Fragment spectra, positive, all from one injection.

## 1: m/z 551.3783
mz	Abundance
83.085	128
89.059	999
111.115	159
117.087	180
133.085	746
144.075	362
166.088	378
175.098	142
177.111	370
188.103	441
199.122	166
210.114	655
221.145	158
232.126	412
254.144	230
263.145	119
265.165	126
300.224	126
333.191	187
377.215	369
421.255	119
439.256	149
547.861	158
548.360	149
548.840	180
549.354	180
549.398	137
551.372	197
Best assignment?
Fragments with one fitting formula: 144.075 C5H10N3O2+, 133.085 C6H13O3+, 89.059 C4H9O2+, 83.085 C6H11+. Commonly read as 133.085 (polyethylene glycol unit), 89.059 (polyethylene glycol unit), though other structures fit. Formula: undetermined. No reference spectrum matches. Eluted at 7.5 min.

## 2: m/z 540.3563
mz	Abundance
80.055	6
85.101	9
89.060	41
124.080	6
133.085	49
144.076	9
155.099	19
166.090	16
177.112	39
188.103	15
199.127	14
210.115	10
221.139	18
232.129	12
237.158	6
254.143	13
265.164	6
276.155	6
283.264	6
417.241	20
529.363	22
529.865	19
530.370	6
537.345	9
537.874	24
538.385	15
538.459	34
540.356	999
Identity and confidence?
Fragments with one fitting formula: 144.076 C5H10N3O2+, 89.060 C4H9O2+, 85.101 C6H13+. Commonly read as 89.060 (polyethylene glycol unit), though other structures fit. Formula: undetermined. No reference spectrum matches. Eluted at 7.5 min.

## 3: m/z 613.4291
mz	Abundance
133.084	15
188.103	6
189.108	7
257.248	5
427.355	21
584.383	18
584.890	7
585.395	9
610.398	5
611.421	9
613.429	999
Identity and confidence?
Ion formula C32H62NaO9+; adduct and structure open. This scan alone may not settle the call. Eluted at 7.5 min.

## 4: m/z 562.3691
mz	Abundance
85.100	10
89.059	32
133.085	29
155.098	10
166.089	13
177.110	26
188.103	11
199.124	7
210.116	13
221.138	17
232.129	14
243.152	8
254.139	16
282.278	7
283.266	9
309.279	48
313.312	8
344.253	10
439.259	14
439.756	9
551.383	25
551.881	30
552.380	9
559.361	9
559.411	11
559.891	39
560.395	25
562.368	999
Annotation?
Fragments with one fitting formula: 89.059 C4H9O2+, 85.100 C6H13+. Commonly read as 89.059 (polyethylene glycol unit), though other structures fit. Formula: undetermined. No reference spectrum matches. Eluted at 7.5 min.

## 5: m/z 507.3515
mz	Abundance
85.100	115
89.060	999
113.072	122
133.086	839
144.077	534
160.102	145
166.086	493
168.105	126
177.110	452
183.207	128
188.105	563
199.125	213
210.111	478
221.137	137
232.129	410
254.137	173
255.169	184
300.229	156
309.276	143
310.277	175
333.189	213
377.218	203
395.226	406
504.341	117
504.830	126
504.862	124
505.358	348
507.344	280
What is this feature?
Fragments with one fitting formula: 133.086 C6H13O3+, 89.060 C4H9O2+, 85.100 C6H13+. Commonly read as 133.086 (polyethylene glycol unit), 89.060 (polyethylene glycol unit), though other structures fit. Formula: undetermined. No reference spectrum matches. Eluted at 7.5 min.

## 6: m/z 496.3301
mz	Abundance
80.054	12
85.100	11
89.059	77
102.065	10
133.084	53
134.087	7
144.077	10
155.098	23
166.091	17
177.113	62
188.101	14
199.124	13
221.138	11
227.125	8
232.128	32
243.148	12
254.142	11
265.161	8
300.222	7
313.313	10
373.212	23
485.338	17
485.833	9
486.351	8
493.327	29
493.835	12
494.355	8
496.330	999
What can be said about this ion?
Fragments with one fitting formula: 102.065 C3H8N3O+, 89.059 C4H9O2+. Commonly read as 89.059 (polyethylene glycol unit), though other structures fit. Formula: undetermined. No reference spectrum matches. Eluted at 7.5 min.

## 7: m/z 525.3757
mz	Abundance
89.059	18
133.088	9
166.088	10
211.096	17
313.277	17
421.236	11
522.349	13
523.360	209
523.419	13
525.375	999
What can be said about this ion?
Ion formula C28H54NaO7+; adduct and structure open. This scan alone may not settle the call. Eluted at 7.5 min.

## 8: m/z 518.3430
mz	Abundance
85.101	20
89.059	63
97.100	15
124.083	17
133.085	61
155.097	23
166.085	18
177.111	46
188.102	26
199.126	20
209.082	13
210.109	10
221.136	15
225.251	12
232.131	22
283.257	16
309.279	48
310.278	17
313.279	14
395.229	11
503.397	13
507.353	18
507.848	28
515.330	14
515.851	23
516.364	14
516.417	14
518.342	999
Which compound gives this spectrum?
Fragments with one fitting formula: 97.100 C7H13+, 89.059 C4H9O2+, 85.101 C6H13+. Commonly read as 89.059 (polyethylene glycol unit), though other structures fit. Formula: undetermined. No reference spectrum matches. Eluted at 7.5 min.

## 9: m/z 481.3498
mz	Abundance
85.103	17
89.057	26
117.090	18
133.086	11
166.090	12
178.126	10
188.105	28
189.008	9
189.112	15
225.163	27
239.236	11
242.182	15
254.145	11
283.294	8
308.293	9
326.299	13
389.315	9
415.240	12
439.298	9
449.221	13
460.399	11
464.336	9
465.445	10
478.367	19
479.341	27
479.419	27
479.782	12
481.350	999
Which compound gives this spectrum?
Ion formula C26H50NaO6+; adduct and structure open. This ion alone may not settle the call. Eluted at 7.5 min.

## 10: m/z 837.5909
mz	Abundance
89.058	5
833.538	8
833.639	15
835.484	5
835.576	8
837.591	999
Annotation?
Tentative composition C42H86NaO14+. This ion alone may not settle the call. Eluted at 7.6 min.

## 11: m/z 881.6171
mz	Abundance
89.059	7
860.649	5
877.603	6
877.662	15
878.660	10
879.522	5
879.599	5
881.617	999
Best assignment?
Tentative composition C44H90NaO15+. This ion alone may not settle the call. Eluted at 7.6 min.

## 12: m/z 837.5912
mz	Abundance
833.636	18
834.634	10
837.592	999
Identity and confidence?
Tentative composition C42H86NaO14+. This ion alone may not settle the call. Eluted at 7.6 min.

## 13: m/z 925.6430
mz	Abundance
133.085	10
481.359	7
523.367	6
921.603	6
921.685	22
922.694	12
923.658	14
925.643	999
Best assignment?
Tentative composition C46H94NaO16+. This ion alone may not settle the call. Eluted at 7.6 min.

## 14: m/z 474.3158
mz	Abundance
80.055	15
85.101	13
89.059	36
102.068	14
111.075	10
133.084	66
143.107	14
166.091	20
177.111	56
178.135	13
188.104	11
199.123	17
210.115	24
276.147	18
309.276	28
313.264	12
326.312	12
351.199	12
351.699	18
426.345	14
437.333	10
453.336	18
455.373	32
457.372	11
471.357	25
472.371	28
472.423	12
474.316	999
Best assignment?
Fragments with one fitting formula: 89.059 C4H9O2+, 85.101 C6H13+. Commonly read as 89.059 (polyethylene glycol unit), though other structures fit. Formula: undetermined. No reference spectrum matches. Eluted at 7.6 min.

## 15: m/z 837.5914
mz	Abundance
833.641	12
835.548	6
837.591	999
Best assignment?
Tentative composition C42H86NaO14+. This ion alone may not settle the call. Eluted at 7.6 min.

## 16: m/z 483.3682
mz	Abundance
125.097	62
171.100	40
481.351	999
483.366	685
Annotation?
Tentative composition C28H51O6+. This scan alone may not settle the call. Eluted at 7.6 min.

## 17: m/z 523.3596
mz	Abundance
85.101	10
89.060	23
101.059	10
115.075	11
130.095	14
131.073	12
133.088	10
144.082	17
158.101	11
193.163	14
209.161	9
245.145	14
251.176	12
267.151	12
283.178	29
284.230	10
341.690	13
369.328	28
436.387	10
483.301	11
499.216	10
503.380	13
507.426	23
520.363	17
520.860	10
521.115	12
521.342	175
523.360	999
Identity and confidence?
Tentative composition C28H52NaO7+. This scan alone may not settle the call. Eluted at 7.6 min.

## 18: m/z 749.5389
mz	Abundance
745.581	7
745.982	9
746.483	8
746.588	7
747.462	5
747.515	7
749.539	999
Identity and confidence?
Tentative composition C38H78NaO12+. This ion alone may not settle the call. Eluted at 7.6 min.

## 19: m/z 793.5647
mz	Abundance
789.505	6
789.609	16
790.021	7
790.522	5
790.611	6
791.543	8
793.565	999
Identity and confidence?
Tentative composition C40H82NaO13+. This ion alone may not settle the call. Eluted at 7.6 min.
